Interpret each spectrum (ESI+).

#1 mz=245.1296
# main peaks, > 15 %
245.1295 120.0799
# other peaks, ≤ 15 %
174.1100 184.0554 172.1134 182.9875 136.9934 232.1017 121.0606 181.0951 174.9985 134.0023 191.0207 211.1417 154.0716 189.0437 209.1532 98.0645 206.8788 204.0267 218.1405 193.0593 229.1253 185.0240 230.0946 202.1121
Tentative composition C14H17N2O2+. Eluted at 3.7 min.

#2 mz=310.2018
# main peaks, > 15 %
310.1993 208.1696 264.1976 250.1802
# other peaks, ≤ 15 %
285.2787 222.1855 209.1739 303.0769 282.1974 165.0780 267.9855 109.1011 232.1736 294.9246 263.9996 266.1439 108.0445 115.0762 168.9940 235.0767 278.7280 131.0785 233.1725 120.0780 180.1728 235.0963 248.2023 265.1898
Ion C17H28NO4+, likely [M+H]+ of C17H27NO4; structure open. (p = 0.71). Eluted at 3.8 min.
Peaks:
108.0445 = C6H6NO+
109.1011 = C8H13+
115.0762 = C6H11O2+
165.0780 = C9H11NO2+•
180.1728 = C12H22N+
208.1696 = C13H22NO+
222.1855 = C14H24NO+
233.1725 = C12H25O4+
250.1802 = C15H24NO2+
310.1993 = C17H28NO4+ (precursor)

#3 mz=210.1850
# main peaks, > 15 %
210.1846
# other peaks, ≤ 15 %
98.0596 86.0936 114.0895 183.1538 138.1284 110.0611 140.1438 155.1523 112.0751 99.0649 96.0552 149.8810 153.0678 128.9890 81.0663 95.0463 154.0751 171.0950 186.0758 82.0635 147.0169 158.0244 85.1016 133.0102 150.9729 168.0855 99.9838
Ion C13H24NO+, likely [M+H]+ of C13H23NO; structure open. Eluted at 3.6 min.

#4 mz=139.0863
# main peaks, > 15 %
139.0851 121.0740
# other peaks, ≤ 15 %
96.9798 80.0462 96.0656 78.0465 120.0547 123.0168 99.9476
Ion C7H11N2O+, likely [M+H]+ of C7H10N2O; structure open. Eluted at 4.0 min.

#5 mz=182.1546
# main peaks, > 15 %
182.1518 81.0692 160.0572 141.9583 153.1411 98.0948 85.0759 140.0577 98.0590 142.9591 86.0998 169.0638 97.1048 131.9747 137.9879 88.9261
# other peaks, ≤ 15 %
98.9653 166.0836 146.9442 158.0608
Fragments with one fitting formula: 81.0692 C6H9+. No confident formula. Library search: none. Eluted at 4.2 min.

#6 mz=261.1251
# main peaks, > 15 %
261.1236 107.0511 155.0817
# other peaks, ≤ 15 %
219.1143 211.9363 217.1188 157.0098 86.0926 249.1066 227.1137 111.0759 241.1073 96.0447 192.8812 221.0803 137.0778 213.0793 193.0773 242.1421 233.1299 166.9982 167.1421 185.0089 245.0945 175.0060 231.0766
Tentative composition C14H17N2O3+. The call may need more than this one scan. Eluted at 3.6 min.

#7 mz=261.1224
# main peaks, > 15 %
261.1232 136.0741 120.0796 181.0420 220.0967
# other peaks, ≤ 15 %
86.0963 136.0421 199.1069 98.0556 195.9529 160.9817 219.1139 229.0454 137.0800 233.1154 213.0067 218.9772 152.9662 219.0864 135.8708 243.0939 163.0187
Tentative composition C14H17N2O3+. The call may need more than this one scan. Eluted at 3.6 min.

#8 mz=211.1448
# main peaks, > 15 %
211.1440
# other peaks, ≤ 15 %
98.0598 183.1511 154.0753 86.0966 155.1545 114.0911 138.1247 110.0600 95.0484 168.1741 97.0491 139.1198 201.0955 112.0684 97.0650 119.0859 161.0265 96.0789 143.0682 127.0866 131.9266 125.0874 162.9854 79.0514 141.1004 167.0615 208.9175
[M+H]+ of C11H18N2O2; a weak lead is Cyclo(proline-leucine), CC(C)CC1NC(=O)C2CCCN2C1=O or something close to it. Eluted at 3.6 min.

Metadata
Source given for the study: Homo sapiens
Instrument: maXis
Preparation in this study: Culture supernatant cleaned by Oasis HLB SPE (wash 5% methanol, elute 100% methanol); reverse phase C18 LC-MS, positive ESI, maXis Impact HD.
Sample metadata: material: culture supernatant; medium: tryptic soy broth; method: C18 reverse phase, positive ESI, maXis Impact HD; strain: Bacteroides sp. 9 1 42FAA; extract: SPE, 100% methanol elution; setting: anaerobic
Project: HMP cultures full set
